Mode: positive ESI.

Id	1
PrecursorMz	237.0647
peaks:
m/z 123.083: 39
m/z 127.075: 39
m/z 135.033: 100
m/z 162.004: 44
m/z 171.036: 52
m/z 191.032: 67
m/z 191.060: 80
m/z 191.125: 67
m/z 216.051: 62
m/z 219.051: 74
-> Neutral losses: CH2O2 to 191.060. Fragments with one fitting formula: 127.075 C7H11O2+. Observed at 1.1 min.

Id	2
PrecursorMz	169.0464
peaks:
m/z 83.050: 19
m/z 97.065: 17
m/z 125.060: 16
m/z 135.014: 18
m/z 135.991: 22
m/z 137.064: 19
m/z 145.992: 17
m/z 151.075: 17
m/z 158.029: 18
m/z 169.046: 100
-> Ion formula probably C6H10NaO4+. This ion alone may not settle the call. Observed at 1.2 min.

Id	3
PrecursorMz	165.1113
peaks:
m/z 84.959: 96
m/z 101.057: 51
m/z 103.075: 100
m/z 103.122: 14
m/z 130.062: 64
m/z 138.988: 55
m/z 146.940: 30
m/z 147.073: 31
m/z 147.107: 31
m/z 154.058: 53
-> Likely formula C7H16O4 ([M+H]+, ion C7H17O4+). Much of the strong signal is not assigned to this ion. Observed at 1.4 min.

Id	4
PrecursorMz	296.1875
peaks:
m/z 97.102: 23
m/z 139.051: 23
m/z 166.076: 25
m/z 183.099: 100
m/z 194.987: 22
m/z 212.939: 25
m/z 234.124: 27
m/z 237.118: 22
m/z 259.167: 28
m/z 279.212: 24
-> Fragments with one fitting formula: 97.102 C7H13+. Observed at 1.4 min.

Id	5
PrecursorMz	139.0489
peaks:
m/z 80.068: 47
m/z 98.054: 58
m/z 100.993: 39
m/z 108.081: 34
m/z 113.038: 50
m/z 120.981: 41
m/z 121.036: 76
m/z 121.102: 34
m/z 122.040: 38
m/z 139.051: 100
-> Ion formula probably C6H7N2O2+. This scan alone may not settle the call. Much of the strong signal is not assigned to this ion. Observed at 1.9 min.

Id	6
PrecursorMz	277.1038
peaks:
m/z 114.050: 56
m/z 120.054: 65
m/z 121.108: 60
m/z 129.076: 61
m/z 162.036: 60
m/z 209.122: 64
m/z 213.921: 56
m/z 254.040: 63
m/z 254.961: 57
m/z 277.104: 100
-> Ion formula probably C10H22KO6+. This ion alone may not settle the call. Much of the strong signal is not assigned to this ion. Observed at 1.9 min.

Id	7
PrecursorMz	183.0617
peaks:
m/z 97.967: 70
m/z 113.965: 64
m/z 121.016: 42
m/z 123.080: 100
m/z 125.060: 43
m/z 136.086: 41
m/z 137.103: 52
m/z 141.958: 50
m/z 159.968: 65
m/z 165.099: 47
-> Unassigned. Observed at 2.0 min.

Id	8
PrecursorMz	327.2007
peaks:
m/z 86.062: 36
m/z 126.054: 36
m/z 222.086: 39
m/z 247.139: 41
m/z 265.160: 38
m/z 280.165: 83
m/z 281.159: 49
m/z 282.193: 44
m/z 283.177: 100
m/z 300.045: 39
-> Ion formula probably C14H31O8+. Much of the strong signal is not assigned to this ion. Observed at 2.1 min.

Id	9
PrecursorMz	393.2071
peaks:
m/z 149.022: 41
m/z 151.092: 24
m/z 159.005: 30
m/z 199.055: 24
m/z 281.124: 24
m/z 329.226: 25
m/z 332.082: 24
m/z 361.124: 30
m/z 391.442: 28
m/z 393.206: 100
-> Ion formula probably C16H34NaO9+. This ion alone may not settle the call. Much of the strong signal is not assigned to this ion. Observed at 2.1 min.

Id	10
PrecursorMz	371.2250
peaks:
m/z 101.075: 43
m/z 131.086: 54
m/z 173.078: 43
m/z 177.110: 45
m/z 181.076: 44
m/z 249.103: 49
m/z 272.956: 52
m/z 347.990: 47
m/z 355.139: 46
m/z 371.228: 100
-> Ion formula probably C16H35O9+. This scan alone may not settle the call. Much of the strong signal is not assigned to this ion. Observed at 2.2 min.

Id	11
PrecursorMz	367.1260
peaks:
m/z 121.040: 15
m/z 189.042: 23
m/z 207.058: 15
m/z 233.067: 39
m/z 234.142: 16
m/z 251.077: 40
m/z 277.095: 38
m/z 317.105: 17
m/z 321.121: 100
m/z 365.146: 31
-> Neutral losses: CH2O2 to 321.121. Candidate ion formulas, none certain: C18H18F3N2O3+ 0.35. Observed at 2.5 min.

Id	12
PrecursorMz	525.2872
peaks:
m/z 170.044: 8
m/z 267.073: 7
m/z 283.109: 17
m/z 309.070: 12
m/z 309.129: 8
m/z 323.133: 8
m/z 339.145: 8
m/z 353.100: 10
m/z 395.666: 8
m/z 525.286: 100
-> Composition C22H46NaO12+; not identified further. This ion alone may not settle the call. Observed at 2.7 min.

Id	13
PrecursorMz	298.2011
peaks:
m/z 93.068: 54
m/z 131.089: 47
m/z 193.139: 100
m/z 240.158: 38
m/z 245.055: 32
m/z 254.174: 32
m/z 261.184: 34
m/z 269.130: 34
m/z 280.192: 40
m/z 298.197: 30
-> Composition C16H28NO4+; not identified further. This scan alone may not settle the call. Much of the strong signal is not assigned to this ion. Observed at 3.3 min.

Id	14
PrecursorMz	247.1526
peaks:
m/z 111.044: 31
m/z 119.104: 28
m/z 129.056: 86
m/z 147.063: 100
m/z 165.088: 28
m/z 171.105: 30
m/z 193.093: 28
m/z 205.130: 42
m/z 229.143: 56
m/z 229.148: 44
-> Ion formula probably C12H23O5+. Much of the strong signal is not assigned to this ion. Observed at 3.5 min.

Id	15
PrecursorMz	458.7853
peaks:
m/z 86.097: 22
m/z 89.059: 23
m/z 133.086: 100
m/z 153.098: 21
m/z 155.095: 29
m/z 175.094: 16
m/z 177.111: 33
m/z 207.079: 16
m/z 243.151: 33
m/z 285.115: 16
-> Fragments with one fitting formula: 89.059 C4H9O2+, 86.097 C5H12N+. Possible markers: 89.059 (polyethylene glycol unit), 86.097 (leucine or isoleucine immonium). Observed at 3.5 min.

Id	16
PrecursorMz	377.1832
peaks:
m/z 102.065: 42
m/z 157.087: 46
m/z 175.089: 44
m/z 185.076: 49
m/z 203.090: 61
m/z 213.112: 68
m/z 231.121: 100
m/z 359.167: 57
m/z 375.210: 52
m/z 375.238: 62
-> Fragments with one fitting formula: 102.065 C3H8N3O+. Observed at 3.6 min.

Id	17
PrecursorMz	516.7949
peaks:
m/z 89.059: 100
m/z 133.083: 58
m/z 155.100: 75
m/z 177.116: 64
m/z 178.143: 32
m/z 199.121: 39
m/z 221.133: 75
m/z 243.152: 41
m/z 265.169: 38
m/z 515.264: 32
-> Fragments with one fitting formula: 89.059 C4H9O2+. Possible markers: 89.059 (polyethylene glycol unit). Observed at 3.6 min.

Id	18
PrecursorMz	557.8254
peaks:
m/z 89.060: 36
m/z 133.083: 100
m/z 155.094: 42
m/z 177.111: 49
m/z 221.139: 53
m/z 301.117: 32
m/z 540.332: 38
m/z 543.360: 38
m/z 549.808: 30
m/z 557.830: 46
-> Fragments with one fitting formula: 89.060 C4H9O2+. Possible markers: 89.060 (polyethylene glycol unit). Observed at 3.6 min.

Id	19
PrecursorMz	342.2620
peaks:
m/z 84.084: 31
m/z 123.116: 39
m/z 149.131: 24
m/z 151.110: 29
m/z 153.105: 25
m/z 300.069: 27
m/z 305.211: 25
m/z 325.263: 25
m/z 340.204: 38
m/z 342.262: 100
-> Ion formula probably C19H36NO4+. Much of the strong signal is not assigned to this ion. Observed at 3.9 min.

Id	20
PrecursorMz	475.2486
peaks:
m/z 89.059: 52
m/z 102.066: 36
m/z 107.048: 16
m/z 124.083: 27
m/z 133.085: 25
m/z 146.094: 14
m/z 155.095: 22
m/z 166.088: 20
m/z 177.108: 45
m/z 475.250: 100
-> Fragments with one fitting formula: 89.059 C4H9O2+. Possible markers: 89.059 (polyethylene glycol unit). Observed at 3.9 min.

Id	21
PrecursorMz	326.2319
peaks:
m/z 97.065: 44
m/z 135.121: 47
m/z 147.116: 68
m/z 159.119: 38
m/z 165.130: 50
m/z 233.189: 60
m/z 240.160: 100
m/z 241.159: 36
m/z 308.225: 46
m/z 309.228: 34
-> Composition C18H32NO4+; not identified further. Much of the strong signal is not assigned to this ion. Observed at 3.9 min.

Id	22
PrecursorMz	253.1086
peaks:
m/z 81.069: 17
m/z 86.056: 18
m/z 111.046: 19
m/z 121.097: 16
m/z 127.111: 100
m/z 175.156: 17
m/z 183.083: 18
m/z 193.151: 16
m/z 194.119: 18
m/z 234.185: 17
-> Ion formula probably C10H21O5S+. Observed at 4.0 min.

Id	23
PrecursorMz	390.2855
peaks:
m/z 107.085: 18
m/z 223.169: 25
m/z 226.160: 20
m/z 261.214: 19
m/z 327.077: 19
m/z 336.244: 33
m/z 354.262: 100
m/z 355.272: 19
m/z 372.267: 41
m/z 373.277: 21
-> Fragments with one fitting formula: 107.085 C8H11+. Observed at 4.0 min.

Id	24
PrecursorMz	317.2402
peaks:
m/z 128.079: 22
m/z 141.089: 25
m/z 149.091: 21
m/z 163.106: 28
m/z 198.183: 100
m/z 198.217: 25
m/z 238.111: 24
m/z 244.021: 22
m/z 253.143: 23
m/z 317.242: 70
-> Fragments with one fitting formula: 163.106 C6H15N2O3+, 149.091 C5H13N2O3+. Observed at 4.1 min.

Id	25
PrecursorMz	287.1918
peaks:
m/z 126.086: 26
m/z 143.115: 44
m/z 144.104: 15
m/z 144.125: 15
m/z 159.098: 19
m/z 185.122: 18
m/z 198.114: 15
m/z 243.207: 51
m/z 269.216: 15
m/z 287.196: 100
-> Not annotated. Observed at 4.2 min.

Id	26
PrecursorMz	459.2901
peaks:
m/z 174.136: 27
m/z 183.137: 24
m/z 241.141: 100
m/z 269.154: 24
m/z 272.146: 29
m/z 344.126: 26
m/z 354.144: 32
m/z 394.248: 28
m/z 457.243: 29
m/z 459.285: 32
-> Ion formula probably C22H44NaO8+. This ion alone may not settle the call. Much of the strong signal is not assigned to this ion. Observed at 4.4 min.

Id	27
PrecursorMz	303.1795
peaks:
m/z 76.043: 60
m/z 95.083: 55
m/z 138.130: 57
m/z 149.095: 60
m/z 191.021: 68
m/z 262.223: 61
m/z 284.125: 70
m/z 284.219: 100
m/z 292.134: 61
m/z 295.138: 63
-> Ion formula probably C15H27O6+. This scan alone may not settle the call. Much of the strong signal is not assigned to this ion. Observed at 4.5 min.

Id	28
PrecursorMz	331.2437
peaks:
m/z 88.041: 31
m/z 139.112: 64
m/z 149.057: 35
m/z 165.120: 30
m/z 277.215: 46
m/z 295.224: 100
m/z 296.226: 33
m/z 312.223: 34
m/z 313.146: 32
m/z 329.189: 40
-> No confident match or formula. Observed at 4.6 min.

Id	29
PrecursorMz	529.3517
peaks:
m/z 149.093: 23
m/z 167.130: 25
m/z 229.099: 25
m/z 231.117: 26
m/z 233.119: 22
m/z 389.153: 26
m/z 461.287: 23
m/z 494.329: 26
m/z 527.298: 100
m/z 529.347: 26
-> Neutral losses: C5H8 to 461.287. Observed at 4.7 min.

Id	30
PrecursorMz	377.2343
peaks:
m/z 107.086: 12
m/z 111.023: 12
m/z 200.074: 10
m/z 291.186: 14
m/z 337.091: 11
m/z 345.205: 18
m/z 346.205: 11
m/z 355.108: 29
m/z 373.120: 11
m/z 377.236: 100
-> Not annotated. Observed at 4.8 min.

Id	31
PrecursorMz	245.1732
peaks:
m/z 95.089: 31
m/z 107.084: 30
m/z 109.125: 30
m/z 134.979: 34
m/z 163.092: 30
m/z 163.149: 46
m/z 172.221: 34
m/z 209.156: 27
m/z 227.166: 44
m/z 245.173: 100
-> Ion formula probably C13H25O4+. Much of the strong signal is not assigned to this ion. Observed at 4.8 min.

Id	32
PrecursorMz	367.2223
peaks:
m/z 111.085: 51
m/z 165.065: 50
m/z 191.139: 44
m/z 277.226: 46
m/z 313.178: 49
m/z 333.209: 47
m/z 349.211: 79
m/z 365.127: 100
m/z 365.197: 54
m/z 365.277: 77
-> Ion formula probably C22H32NaO3+. This ion alone may not settle the call. Much of the strong signal is not assigned to this ion. Observed at 4.9 min.

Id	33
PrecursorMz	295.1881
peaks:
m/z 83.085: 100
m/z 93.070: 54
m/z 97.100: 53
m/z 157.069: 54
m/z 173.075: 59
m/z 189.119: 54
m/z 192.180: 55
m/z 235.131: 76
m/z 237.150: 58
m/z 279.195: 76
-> Fragments with one fitting formula: 97.100 C7H13+, 93.070 C7H9+, 83.085 C6H11+. Candidate ion formulas, none certain: C17H27O4+ 0.11. Observed at 5.0 min.

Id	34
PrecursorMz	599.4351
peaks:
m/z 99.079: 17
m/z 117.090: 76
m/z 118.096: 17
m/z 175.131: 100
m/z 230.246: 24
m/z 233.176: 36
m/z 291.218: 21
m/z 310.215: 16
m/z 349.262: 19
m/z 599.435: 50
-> Ion formula probably C30H63O11+. This scan alone may not settle the call. Observed at 5.3 min.

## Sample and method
Sample origin: Homo sapiens
Acquired on: maXis
Extract: ethanol-water (1:1)
Material: skin swab, palm
Method: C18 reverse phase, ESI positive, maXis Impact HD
Clinical group: healthy
Dataset: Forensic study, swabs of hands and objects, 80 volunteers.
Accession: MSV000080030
